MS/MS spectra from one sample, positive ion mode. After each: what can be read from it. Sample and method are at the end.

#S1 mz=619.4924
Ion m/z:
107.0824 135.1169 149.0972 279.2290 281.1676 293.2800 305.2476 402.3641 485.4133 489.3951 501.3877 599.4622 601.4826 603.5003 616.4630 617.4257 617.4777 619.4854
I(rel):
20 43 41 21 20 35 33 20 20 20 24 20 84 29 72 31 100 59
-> Precursor loses H2O to 601.4826. Fragments with one fitting formula: 135.1169 C10H15+. Formula: undetermined. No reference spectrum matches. Retention 11.4 min.

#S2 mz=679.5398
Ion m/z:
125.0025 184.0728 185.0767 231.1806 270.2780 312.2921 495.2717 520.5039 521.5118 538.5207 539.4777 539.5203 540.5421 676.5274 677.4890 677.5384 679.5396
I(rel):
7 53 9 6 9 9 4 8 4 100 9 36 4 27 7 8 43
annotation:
- [C5H15NO4P+] - - [C17H36NO+] - - - - [C34H68NO3+] [C32H63N2O4+] - - - - - [precursor]
-> The ion is C36H76N2O7P+. Class: Organic phosphoric acids and derivatives. A better scan would help confirm this. Retention 11.4 min.

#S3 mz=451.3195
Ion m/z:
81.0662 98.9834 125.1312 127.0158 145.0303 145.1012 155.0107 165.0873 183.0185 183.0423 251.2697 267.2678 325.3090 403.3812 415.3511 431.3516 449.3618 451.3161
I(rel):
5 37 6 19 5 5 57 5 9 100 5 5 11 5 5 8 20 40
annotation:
- [H4O4P+] - [C2H8O4P+] - [C11H13+] [C3H8O5P+] - - [C5H12O5P+] - [C18H35O+] [C21H41O2+] - - - - [precursor]
-> Tentatively the lipid LPA O-20:1 (C23H47O6P, [M+H]+). A better scan would help confirm this. Retention 11.4 min.

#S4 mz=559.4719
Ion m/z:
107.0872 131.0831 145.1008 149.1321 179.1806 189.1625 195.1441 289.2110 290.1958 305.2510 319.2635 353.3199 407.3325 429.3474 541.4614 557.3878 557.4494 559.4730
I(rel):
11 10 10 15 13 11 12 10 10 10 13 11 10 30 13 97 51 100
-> Best ion formula, uncertain: C36H63O4+. Retention 11.3 min.

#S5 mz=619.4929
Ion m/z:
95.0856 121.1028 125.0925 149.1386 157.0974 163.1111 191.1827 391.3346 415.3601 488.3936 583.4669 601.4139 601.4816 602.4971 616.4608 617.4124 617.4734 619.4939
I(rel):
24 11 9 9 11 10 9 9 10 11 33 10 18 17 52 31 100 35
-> Best ion formula, uncertain: C38H67O6+. Retention 11.4 min.

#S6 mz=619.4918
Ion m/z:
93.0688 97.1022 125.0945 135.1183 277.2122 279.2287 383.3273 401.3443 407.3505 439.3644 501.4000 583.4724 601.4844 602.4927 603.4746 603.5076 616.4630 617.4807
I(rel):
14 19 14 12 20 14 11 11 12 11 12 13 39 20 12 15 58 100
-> Best ion formula, uncertain: C38H67O6+. Retention 11.4 min.

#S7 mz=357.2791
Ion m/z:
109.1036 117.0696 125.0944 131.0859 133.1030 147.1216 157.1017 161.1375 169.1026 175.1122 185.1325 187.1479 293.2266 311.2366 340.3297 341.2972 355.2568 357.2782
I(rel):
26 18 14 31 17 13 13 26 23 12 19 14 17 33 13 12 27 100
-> Tentatively the lipid FA 22:6 ethyl ester (C24H36O2, [M+H]+). Retention 11.3 min.

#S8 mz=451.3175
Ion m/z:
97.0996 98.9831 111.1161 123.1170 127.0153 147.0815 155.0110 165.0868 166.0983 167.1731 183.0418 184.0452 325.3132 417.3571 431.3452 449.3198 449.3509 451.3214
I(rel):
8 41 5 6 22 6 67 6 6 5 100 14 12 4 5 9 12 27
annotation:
- [H4O4P+] [C8H15+] [C9H15+] [C2H8O4P+] - [C3H8O5P+] - - - [C5H12O5P+] - - - - - - [precursor]
-> Tentatively the lipid LPA O-20:1 (C23H47O6P, [M+H]+). A better scan would help confirm this. Retention 11.3 min.

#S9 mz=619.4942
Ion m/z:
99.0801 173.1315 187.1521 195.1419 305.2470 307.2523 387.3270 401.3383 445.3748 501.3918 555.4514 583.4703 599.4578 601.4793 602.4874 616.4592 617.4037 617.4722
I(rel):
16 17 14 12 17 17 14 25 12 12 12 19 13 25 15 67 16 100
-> Best ion formula, uncertain: C38H67O6+. Retention 11.3 min.

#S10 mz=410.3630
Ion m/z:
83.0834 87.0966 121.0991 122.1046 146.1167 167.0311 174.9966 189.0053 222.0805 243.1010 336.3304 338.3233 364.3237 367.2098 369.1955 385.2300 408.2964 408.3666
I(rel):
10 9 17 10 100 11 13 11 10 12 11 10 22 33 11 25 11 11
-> Best ion formula, uncertain: C25H48NO3+. Retention 11.4 min.

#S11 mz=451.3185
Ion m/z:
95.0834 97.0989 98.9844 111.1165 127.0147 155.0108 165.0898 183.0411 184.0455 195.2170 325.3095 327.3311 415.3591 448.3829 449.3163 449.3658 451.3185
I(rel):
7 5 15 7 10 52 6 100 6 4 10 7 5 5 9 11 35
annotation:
- - [H4O4P+] [C8H15+] [C2H8O4P+] [C3H8O5P+] - [C5H12O5P+] - - [C21H41O2+] - - - - - [precursor]
-> Tentatively the lipid LPA O-20:1 (C23H47O6P, [M+H]+). A better scan would help confirm this. Retention 11.3 min.

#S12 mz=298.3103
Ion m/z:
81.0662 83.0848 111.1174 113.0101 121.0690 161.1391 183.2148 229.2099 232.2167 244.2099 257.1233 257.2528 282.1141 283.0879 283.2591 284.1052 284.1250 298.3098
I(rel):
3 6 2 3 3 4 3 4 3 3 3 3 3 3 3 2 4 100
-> The ion is C19H40NO+. Retention 11.3 min.

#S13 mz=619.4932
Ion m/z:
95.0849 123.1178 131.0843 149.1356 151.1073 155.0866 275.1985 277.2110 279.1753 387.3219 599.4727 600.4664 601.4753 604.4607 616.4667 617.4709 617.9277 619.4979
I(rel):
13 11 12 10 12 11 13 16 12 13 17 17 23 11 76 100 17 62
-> Fragments with one fitting formula: 151.1073 C5H15N2O3+, 95.0849 C7H11+. Formula: undetermined. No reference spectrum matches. Retention 11.3 min.

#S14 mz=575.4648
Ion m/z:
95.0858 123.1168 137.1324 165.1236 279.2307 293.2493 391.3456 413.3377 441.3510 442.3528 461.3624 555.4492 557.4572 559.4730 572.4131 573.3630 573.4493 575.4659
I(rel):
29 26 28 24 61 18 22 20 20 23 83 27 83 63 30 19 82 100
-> Best ion formula, uncertain: C36H63O5+. A better scan would help confirm this. Retention 11.3 min.

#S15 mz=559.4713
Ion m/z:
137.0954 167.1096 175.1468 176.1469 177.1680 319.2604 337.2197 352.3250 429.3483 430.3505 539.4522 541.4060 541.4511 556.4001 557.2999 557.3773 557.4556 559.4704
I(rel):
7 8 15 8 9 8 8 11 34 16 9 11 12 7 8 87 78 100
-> Best ion formula, uncertain: C36H63O4+. Retention 11.3 min.

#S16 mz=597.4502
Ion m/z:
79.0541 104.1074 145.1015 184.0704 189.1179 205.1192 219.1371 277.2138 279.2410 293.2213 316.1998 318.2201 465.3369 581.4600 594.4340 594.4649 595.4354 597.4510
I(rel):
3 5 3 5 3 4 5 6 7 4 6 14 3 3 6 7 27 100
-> Fragments with one fitting formula: 145.1015 C11H13+, 104.1074 C5H14NO+, 79.0541 C6H7+. Often a marker: 104.1074 (choline); isomers are possible. Formula: undetermined. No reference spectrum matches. Retention 11.3 min.

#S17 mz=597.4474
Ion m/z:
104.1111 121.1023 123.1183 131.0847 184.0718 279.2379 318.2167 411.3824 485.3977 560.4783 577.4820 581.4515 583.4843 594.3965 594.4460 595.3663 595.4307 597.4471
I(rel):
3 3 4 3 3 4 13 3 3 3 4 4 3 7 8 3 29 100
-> Best ion formula, uncertain: C36H62NaO5+. Another ion of the same compound would help confirm this. Retention 11.3 min.

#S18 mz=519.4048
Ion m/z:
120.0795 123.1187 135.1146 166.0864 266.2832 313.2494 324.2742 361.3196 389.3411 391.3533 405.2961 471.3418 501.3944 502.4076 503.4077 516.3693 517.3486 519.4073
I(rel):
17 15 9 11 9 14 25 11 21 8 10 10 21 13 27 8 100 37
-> Precursor loses H2O to 501.3944. Fragments with one fitting formula: 166.0864 C9H12NO2+. Formula: undetermined. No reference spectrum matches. Retention 11.4 min.

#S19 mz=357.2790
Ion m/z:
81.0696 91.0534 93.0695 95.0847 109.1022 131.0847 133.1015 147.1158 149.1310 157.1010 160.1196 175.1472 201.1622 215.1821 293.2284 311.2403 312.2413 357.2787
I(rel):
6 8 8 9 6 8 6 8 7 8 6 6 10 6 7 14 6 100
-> Best ion formula, uncertain: C24H37O2+. Retention 11.3 min.

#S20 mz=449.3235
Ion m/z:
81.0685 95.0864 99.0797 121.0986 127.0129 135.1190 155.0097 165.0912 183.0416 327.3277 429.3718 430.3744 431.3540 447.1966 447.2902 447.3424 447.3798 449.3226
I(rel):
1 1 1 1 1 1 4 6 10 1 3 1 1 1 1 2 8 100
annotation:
- [C7H11+] [C6H11O+] - - - - [C10H13O2+] - - - - - - - - - [precursor]
-> Best ion formula, uncertain: C25H46NaO5+. Retention 11.4 min.

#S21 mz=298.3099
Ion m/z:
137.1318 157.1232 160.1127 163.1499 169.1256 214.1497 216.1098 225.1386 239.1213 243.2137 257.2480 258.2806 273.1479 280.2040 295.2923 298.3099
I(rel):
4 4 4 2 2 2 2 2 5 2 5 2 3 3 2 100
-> Best ion formula, uncertain: C19H40NO+. Retention 11.3 min.

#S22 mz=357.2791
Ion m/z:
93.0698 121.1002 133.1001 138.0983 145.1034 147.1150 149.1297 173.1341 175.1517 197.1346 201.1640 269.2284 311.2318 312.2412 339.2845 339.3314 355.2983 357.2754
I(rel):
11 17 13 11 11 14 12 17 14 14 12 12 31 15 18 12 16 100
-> Fragments with one fitting formula: 93.0698 C7H9+. Formula: undetermined. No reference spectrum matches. Retention 11.3 min.

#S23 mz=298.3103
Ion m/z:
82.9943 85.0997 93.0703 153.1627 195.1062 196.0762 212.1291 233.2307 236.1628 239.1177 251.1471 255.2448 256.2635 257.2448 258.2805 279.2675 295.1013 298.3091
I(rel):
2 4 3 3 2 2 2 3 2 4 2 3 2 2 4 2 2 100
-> Best ion formula, uncertain: C19H40NO+. Retention 11.3 min.

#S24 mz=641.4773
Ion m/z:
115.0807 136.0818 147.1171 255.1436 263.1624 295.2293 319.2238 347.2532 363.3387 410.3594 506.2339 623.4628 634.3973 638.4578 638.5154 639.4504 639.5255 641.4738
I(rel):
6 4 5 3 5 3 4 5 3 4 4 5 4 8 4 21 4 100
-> Best ion formula, uncertain: C40H65O6+. A better scan would help confirm this. Retention 11.4 min.

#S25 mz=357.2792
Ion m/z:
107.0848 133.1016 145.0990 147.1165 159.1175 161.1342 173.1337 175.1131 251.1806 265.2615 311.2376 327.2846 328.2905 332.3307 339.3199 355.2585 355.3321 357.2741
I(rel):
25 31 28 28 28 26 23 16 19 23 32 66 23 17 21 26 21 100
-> Precursor loses C2H6O to 311.2376. Fragments with one fitting formula: 147.1165 C11H15+, 133.1016 C10H13+, 107.0848 C8H11+. Formula: undetermined. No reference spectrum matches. Retention 11.4 min.

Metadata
Organism: Mus musculus
Acquired on: maXis
Preparation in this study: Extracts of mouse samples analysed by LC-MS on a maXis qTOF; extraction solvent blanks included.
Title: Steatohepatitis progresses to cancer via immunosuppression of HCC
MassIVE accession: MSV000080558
